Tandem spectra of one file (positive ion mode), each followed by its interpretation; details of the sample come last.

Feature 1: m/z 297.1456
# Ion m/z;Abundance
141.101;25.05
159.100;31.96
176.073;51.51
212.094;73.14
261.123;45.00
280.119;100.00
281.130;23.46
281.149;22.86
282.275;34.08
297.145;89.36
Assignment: Neutral losses: NH3 to 280.119. Small ions: 159.100 C8H15O3+, 141.101 C7H13N2O+. It comes off at 1026 s. Collision energy 21.

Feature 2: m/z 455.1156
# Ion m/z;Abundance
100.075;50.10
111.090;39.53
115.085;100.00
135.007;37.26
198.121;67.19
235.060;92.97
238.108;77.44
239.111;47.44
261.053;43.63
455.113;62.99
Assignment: Small ions: 100.075 C5H10NO+. It comes off at 1009 s. Collision energy 34.

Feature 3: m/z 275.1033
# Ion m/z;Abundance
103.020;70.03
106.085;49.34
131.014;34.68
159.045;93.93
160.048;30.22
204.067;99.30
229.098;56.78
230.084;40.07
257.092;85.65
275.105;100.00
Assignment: Neutral losses: H2O to 257.092, CH2O2 to 229.098. Small ions: 106.085 C4H12NO2+. It comes off at 1032 s. Collision energy 20.

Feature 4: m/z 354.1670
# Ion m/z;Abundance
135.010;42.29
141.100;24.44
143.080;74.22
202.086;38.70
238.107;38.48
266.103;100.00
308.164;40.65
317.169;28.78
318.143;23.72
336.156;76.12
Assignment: Neutral losses: H2O to 336.156. It comes off at 1023 s. Collision energy 26.

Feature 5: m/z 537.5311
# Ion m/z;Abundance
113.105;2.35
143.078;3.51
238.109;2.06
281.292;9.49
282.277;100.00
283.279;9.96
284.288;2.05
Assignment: Tentatively N-[2-(hexadecanoylamino)ethyl]hexadecanamide, CCCCCCCCCCCCCCCC(=O)NCCNC(=O)CCCCCCCCCCCCCCC or a related isomer (C34H68N2O2, [M+H]+). Class: Fatty Acyls. A better scan would help confirm this. Confidence 0.61. It comes off at 1029 s. Collision energy 41.
Assigned peaks: 282.277 C18H36NO+; 281.292 C18H37N2+
Chance of each structure for C34H68N2O2 [M+H]+: 0.61 N-[2-(hexadecanoylamino)ethyl]hexadecanamide, CCCCCCCCCCCCCCCC(=O)NCCNC(=O)CCCCCCCCCCCCCCC; 0.03 2-hexyl-N-[2-(2-hexyldecanoylamino)ethyl]decanamide, CCCCCCCCC(CCCCCC)C(=O)NCCNC(=O)C(CCCCCC)CCCCCCCC; 0.36 something else

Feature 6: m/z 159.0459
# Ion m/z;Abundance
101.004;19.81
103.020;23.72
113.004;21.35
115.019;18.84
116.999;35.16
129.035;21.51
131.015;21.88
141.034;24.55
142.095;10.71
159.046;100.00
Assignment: Neutral losses: C2H4 to 131.015, CH2O to 129.035, C3H6 to 116.999, C2H6O to 113.004. It comes off at 1019 s. Collision energy 10.

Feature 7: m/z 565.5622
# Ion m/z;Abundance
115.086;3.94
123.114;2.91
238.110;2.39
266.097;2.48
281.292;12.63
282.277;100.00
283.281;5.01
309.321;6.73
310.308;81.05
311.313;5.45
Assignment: [M+H]+ of C36H72N2O2; probably N-[2-(hexadecanoylamino)ethyl]octadecanamide, CCCCCCCCCCCCCCCCCC(=O)NCCNC(=O)CCCCCCCCCCCCCCC or a near isomer. Confidence 0.72. It comes off at 1022 s. Collision energy 43.
Assigned peaks: 310.308 C20H40NO+; 282.277 C18H36NO+; 281.292 C18H37N2+
Chance of each structure for C36H72N2O2 [M+H]+: 0.72 N-[2-(hexadecanoylamino)ethyl]octadecanamide, CCCCCCCCCCCCCCCCCC(=O)NCCNC(=O)CCCCCCCCCCCCCCC; 0.28 something else

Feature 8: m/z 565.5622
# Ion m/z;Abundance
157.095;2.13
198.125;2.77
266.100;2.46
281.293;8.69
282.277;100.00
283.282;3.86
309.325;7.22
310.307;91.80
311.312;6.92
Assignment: [M+H]+ of C36H72N2O2; probably N-[2-(hexadecanoylamino)ethyl]octadecanamide, CCCCCCCCCCCCCCCCCC(=O)NCCNC(=O)CCCCCCCCCCCCCCC or a near isomer. Confidence 0.71. It comes off at 1032 s. Collision energy 43.
Assigned peaks: 310.307 C20H40NO+; 309.325 C20H41N2+; 282.277 C18H36NO+; 281.293 C18H37N2+
Chance of each structure for C36H72N2O2 [M+H]+: 0.71 N-[2-(hexadecanoylamino)ethyl]octadecanamide, CCCCCCCCCCCCCCCCCC(=O)NCCNC(=O)CCCCCCCCCCCCCCC; 0.29 something else

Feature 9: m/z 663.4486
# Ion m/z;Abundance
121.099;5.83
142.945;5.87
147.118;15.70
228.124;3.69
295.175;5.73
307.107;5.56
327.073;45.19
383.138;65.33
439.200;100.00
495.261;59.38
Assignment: Ion formula C42H64O4P+; adduct and structure open. A better scan would help confirm this. Confidence 0.95. It comes off at 1022 s. Collision energy 51.
Assigned peaks: 495.261 C30H40O4P+; 439.200 C26H32O4P+; 383.138 C22H24O4P+; 307.107 C16H20O4P+

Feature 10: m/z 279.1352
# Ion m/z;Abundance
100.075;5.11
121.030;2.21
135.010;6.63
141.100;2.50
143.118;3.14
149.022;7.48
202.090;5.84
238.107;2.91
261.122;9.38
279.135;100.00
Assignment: Small ions: 100.075 C5H10NO+. It comes off at 1017 s. Collision energy 20.

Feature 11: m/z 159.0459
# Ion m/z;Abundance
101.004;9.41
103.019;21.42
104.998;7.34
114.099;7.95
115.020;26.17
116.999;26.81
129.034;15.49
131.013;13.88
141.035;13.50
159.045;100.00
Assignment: Neutral losses: H2O to 141.035, C3H6 to 116.999. It comes off at 1029 s. Collision energy 10.

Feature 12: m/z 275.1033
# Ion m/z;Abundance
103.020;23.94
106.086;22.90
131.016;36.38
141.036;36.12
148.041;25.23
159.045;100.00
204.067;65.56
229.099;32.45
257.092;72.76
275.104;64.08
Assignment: Neutral losses: H2O to 257.092, CH2O2 to 229.099. It comes off at 1022 s. Collision energy 20.

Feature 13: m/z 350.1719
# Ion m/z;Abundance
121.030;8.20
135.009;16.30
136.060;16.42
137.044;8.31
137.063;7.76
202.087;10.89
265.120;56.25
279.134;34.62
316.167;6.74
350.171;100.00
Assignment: Small ions: 137.044 C5H5N4O+, 136.060 C5H6N5+. Possible markers: 136.060 (protonated adenine). Ranked ion formulas (unconfirmed): C14H28N3O5S+ (score 0.10, explains 40%). It comes off at 1026 s. Collision energy 26.

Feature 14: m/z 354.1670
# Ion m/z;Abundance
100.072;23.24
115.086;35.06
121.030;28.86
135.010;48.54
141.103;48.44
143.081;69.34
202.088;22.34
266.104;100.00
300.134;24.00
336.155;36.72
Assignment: Neutral losses: H2O to 336.155. Small ions: 115.086 C5H11N2O+. It comes off at 1013 s. Collision energy 26.

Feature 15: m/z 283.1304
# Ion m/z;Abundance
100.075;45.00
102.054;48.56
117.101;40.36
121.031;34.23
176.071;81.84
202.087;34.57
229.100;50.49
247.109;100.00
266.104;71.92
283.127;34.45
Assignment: Ion C10H23N2O5S+, likely [M+H]+ of C10H22N2O5S; structure open. Confidence 0.75. It comes off at 1025 s. Collision energy 20.
Assigned peaks: 283.127 precursor; 266.104 C10H20NO5S+; 247.109 C10H19N2O3S+; 121.031 C4H9O2S+; 117.101 C5H13N2O+; 102.054 C4H8NO2+; 100.075 C5H10NO+

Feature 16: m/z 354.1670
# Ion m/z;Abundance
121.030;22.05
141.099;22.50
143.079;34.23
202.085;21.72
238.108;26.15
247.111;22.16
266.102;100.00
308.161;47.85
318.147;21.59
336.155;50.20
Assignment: Neutral losses: CH2O2 to 308.161. It comes off at 1033 s. Collision energy 26.

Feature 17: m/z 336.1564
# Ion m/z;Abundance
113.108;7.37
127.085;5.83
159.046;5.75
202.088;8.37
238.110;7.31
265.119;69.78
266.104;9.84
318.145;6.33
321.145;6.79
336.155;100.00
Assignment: Ranked ion formulas (unconfirmed): C13H26N3O5S+ (score 0.24, explains 50%). It comes off at 1017 s. Collision energy 24.

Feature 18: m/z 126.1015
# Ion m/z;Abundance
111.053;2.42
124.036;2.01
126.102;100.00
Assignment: Ion formula C6H12N3+; adduct and structure open. A better scan would help confirm this. It comes off at 1011 s. Collision energy 8.

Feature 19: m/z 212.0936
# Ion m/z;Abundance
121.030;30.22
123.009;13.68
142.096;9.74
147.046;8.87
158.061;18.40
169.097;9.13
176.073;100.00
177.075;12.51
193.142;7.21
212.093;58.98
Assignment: Neutral losses: 2 H2O to 176.073, 3 H2O to 158.061, C3H9NO2 to 121.030. Ranked ion formulas (unconfirmed): C7H18NO4S+ (score 0.14, explains 17%). It comes off at 1016 s. Collision energy 14.5.

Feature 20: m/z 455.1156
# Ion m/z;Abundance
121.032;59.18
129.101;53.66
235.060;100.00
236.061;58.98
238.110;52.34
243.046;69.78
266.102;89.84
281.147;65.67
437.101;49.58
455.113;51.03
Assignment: Small ions: 129.101 C6H13N2O+. It comes off at 1029 s. Collision energy 34.

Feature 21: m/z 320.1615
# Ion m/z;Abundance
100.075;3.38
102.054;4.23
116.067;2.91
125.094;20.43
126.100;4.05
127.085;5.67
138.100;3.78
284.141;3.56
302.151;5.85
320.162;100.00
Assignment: Neutral losses: H2O to 302.151, 2 H2O to 284.141. Small ions: 127.085 C6H11N2O+, 102.054 C4H8NO2+, 100.075 C5H10NO+. Ranked ion formulas (unconfirmed): C13H26N3O4S+ (score 0.10, explains 61%). It comes off at 1017 s. Collision energy 23.

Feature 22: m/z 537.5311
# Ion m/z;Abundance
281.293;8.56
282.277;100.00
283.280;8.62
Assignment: Tentatively N-[2-(hexadecanoylamino)ethyl]hexadecanamide, CCCCCCCCCCCCCCCC(=O)NCCNC(=O)CCCCCCCCCCCCCCC or a related isomer (C34H68N2O2, [M+H]+). Confidence 0.66. It comes off at 1019 s. Collision energy 41.
Assigned peaks: 282.277 C18H36NO+; 281.293 C18H37N2+
Chance of each structure for C34H68N2O2 [M+H]+: 0.66 N-[2-(hexadecanoylamino)ethyl]hexadecanamide, CCCCCCCCCCCCCCCC(=O)NCCNC(=O)CCCCCCCCCCCCCCC; 0.34 something else

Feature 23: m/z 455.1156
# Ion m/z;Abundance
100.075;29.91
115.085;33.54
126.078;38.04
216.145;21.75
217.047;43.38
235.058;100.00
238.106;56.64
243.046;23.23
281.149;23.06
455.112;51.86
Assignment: Small ions: 100.075 C5H10NO+. It comes off at 1020 s. Collision energy 34.

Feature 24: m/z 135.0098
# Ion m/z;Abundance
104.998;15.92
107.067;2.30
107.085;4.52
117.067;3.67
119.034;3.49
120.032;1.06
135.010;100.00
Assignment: Neutral losses: CH2O to 104.998. It comes off at 1023 s. Collision energy 8.

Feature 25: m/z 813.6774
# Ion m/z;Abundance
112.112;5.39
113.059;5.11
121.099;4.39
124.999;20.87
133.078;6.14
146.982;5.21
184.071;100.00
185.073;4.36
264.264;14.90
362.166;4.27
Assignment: [M+H]+ of SM 42:2;O2, C47H93N2O6P. A better scan would help confirm this. Confidence 0.93. It comes off at 1029 s. Collision energy 63.
Assigned peaks: 184.071 C5H15NO4P+; 146.982 C4H4O4P+; 124.999 C2H6O4P+; 113.059 C6H9O2+

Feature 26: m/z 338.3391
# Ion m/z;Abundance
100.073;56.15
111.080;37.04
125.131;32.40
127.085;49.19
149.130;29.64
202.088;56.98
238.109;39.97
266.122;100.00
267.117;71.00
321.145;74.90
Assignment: Best ion formula, uncertain: C22H44NO+. A better scan would help confirm this. Some main peaks are unassigned, so the spectrum may be mixed. It comes off at 1007 s. Collision energy 24.6.

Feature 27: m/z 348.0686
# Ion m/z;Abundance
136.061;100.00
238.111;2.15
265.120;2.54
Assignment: [M+H]+ of C10H14N5O7P; probably adenosine 5'-monophosphate, Nc1ncnc2c1ncn2C1OC(COP(=O)(O)O)C(O)C1O or a near isomer. Confidence 0.84. It comes off at 1012 s. Collision energy 25.
Assigned peaks: 136.061 C5H6N5+
Chance of each structure for C10H14N5O7P [M+H]+: 0.40 adenosine 5'-monophosphate, Nc1ncnc2c1ncn2C1OC(COP(=O)(O)O)C(O)C1O; 0.60 something else

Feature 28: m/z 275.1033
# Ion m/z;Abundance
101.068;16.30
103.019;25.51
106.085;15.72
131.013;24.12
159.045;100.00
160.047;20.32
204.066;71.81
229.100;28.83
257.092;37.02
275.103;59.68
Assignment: Neutral losses: H2O to 257.092. Small ions: 106.085 C4H12NO2+. It comes off at 1013 s. Collision energy 20.

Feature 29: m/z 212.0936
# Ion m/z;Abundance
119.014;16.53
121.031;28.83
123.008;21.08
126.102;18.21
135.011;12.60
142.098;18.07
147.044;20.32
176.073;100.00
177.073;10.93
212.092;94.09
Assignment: Neutral losses: 2 H2O to 176.073, C3H9NO2 to 121.031. Ranked ion formulas (unconfirmed): C7H18NO4S+ (score 0.63, explains 35%). Top candidate: [M+H]+ of C7H17NO4S. Assuming C7H18NO4S+: main product ions: 176.073 C7H14NO2S+, 135.011 C4H7O3S+, 121.031 C4H9O2S+, 119.014 C4H7O2S+. It comes off at 1025 s. Collision energy 14.5.

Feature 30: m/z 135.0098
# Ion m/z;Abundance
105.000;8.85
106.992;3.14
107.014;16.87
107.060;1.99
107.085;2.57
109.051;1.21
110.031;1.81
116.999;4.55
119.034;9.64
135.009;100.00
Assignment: Neutral losses: H2O to 116.999, CH2O to 105.000. It comes off at 1033 s. Collision energy 8.

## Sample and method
Source: Homo sapiens
Instrument: Agilent 6550 QTOF
Material: follicular fluid
Method: HILIC positive mode
Run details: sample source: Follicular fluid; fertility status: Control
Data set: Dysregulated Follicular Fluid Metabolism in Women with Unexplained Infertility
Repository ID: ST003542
